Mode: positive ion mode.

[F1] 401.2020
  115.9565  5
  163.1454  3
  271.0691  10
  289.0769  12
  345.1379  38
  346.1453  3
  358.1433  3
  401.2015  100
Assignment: Candidate ion formulas, none certain: C21H29N4O2S+ (89% of fragment height). Neutral losses: C4H8 to 345.1379. It comes off at 375 s.

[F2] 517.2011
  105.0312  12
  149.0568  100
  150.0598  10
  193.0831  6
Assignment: Best ion formula, uncertain: C27H33O10+. A better scan would help confirm this. Much of the strong signal is not assigned to this ion. It comes off at 380 s.

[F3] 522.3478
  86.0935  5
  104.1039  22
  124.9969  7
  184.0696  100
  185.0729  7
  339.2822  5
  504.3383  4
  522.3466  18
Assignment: Best ion formula, uncertain: C26H51NO7P+. What was isolated is the M+2 isotope of that ion. It comes off at 391 s.

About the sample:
Organism: Homo sapiens
Instrument: maXis
Preparation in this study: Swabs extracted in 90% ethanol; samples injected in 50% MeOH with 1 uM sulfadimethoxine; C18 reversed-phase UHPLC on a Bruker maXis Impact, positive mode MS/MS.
Sample: treatment: after probiotic supplement; material: rectal swab; clinical group: pregnant; method: C18 RP-UHPLC, positive, Bruker maXis Impact
Study: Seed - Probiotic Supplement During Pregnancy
